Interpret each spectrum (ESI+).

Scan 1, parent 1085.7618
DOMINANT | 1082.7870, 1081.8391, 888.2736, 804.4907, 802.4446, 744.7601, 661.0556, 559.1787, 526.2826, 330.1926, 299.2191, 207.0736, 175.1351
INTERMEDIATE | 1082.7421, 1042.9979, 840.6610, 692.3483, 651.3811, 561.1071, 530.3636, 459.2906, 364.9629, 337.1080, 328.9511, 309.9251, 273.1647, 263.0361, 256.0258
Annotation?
Tentative composition C54H110NaO19+. This ion alone may not settle the call. tR 412 s.

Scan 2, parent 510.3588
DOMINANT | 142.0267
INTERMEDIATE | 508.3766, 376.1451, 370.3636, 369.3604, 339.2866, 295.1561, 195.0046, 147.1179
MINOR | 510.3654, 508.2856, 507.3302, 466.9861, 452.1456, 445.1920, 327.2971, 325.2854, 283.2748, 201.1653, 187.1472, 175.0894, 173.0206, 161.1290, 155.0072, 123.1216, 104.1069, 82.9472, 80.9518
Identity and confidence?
Fragments with one fitting formula: 147.1179 C11H15+, 104.1069 C5H14NO+. tR 413 s.

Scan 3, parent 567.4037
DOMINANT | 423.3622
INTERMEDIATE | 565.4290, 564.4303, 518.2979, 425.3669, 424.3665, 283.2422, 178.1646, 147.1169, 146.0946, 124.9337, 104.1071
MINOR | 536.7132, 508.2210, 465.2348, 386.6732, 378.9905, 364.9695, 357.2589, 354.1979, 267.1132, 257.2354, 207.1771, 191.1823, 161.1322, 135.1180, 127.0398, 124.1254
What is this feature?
Tentative composition C36H55O5+. tR 414 s.
Structure candidates for C36H54O5 [M+H]+, most likely first: C=C(C)C1CCC2(C(O)C3C=CC(=O)O3)CCC3(C)C(CCC4C5(C)CCC(OC(C)=O)C(C)(C)C5CCC43C)C12: 0.09; C=C(C)C1CCC2(C(O)C#CC(=O)OC)CCC3(C)C(CCC4C5(C)CCC(OC(C)=O)C(C)(C)C5CCC43C)C12: 0.04; something else: 0.87
Annotated peaks: 127.0398: C6H7O3+; 135.1180: C10H15+; 147.1169: C11H15+; 161.1322: C12H17+; 283.2422: C21H31+; 423.3622: C30H47O+

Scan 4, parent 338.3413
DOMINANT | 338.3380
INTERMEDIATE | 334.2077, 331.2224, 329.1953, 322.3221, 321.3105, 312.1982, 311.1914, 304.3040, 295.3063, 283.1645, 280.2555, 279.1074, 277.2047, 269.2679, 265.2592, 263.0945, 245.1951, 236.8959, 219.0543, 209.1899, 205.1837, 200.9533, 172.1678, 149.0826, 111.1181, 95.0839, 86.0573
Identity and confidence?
Tentative composition C22H44NO+. This scan alone may not settle the call. tR 418 s.

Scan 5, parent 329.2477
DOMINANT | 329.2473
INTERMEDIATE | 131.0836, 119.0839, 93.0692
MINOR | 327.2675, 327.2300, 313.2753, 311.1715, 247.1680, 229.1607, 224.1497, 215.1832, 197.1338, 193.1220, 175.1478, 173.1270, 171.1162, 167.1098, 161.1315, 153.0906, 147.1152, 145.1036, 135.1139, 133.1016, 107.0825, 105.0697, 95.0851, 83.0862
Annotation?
Composition C22H33O2+; not identified further. tR 419 s.

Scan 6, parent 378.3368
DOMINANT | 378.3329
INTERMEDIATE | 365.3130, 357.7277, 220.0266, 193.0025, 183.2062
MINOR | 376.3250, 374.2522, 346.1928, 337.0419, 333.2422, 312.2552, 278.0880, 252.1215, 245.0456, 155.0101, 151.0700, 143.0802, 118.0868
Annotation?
Tentative composition C22H45NNaO2+. This ion alone may not settle the call. tR 420 s.

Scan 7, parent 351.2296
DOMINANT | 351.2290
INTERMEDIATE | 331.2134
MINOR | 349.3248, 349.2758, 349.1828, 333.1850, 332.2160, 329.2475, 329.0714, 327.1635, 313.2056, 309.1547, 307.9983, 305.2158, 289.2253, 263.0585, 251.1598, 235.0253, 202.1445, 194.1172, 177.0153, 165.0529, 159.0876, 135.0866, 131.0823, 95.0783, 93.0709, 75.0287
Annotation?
Composition C22H32NaO2+; not identified further. This ion alone may not settle the call. tR 420 s.

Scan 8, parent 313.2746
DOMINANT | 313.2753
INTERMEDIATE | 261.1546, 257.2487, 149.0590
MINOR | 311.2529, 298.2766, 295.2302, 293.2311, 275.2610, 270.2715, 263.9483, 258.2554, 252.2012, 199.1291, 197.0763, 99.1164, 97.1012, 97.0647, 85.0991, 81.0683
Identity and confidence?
Tentative composition C19H37O3+. tR 422 s.

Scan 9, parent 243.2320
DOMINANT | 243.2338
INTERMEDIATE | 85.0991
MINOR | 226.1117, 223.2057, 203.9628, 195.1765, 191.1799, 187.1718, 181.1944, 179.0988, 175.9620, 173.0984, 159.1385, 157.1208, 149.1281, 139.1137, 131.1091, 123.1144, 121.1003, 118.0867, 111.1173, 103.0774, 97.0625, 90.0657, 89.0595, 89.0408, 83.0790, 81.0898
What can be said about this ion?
Tentative composition C15H31O2+. tR 423 s.

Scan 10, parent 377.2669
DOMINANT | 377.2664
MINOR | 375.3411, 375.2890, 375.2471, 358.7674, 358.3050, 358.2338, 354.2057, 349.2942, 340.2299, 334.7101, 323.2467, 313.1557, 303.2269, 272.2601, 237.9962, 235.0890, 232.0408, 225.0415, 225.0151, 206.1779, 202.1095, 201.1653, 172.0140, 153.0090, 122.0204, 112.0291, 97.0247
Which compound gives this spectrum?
Tentative composition C21H38NaO4+. tR 424 s.

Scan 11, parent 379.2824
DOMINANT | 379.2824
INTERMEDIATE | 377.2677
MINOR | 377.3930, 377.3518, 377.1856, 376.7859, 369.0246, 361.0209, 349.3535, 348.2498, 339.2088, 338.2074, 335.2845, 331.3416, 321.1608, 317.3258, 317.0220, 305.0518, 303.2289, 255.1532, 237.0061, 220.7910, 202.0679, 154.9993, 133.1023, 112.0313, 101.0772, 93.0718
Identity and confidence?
Tentative composition C23H39O4+. This scan alone may not settle the call. tR 425 s.

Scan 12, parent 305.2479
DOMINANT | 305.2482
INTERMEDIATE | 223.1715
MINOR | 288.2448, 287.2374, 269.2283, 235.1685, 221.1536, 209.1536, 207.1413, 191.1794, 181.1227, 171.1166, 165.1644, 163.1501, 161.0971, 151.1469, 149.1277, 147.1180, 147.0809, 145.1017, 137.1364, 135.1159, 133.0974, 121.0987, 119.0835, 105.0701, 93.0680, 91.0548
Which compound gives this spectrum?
Composition C20H33O2+; not identified further. tR 426 s.
Annotated peaks: 91.0548: C7H7+; 105.0701: C8H9+; 135.1159: C10H15+; 145.1017: C11H13+; 147.0809: C10H11O+; 147.1180: C11H15+; 151.1469: C11H19+; 161.0971: C11H13O+; 165.1644: C12H21+; 181.1227: C11H17O2+; 191.1794: C14H23+; 209.1536: C13H21O2+ (C7H12 lost); 221.1536: C14H21O2+ (C6H12 lost); 235.1685: C15H23O2+ (C5H10 lost); 269.2283: C20H29+ (2 H2O lost); 287.2374: C20H31O+ (H2O lost); 305.2482: C20H33O2+ (precursor)

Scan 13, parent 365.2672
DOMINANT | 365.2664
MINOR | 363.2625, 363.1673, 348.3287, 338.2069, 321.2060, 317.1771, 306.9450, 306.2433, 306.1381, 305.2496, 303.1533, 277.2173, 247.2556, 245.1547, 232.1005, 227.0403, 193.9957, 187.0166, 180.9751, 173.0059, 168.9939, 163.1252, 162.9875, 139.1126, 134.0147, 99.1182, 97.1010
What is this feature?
Tentative composition C22H37O4+. This scan alone may not settle the call. tR 426 s.

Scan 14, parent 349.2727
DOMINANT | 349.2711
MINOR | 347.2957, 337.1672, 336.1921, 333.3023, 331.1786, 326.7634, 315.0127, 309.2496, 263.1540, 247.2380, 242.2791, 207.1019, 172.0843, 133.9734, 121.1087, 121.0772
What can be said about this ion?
Tentative composition C22H37O3+. This scan alone may not settle the call. tR 427 s.

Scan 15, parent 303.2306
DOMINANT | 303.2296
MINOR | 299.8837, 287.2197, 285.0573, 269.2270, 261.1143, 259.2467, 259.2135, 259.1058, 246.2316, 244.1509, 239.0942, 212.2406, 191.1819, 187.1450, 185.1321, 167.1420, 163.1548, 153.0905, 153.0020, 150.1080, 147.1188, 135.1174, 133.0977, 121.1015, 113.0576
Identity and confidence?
Tentative composition C20H31O2+. This scan alone may not settle the call. tR 428 s.

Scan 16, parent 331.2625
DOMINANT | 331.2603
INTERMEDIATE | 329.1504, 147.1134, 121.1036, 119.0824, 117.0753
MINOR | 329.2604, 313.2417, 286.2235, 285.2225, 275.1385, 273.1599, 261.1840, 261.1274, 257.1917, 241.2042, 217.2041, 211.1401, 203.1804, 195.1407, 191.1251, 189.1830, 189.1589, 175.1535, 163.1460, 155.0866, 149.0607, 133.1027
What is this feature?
Tentative composition C20H36NaO2+. This ion alone may not settle the call. tR 431 s.

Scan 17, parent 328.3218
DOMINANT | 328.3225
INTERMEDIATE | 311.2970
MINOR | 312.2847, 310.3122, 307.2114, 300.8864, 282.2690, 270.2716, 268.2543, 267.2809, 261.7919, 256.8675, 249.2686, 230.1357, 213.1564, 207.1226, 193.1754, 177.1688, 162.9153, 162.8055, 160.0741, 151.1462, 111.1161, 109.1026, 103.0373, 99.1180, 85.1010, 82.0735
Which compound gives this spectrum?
Composition C20H42NO2+; not identified further. tR 437 s.

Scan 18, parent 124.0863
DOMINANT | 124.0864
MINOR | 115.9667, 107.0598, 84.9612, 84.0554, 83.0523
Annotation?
Ion C6H10N3+, likely [M+H]+ of C6H9N3; structure open. tR 439 s.

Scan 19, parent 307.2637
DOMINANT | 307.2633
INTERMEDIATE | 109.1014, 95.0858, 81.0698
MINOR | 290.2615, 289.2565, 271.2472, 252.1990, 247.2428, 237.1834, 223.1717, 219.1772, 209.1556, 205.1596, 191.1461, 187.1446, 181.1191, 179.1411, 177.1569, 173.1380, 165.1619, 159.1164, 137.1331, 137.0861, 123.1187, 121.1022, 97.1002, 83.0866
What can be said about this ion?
Ion C20H35O2+, likely [M+H]+ of C20H34O2; structure open. tR 441 s.
Annotated peaks: 81.0698: C6H9+; 83.0866: C6H11+; 95.0858: C7H11+; 97.1002: C7H13+; 109.1014: C8H13+; 121.1022: C9H13+; 137.1331: C10H17+; 159.1164: C12H15+; 205.1596: C14H21O+; 237.1834: C15H25O2+ (C5H10 lost); 247.2428: C18H31+ (C2H4O2 lost); 307.2633: C20H35O2+ (precursor)

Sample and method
Organism: Homo sapiens
MS platform: impact
Sample metadata: material: feces; extract: ethanol-water (9:1); clinical group: healthy; method: C18 reverse phase, ESI positive, Maxis Impact HD; time: day 24
Study: Malawi Legume Study
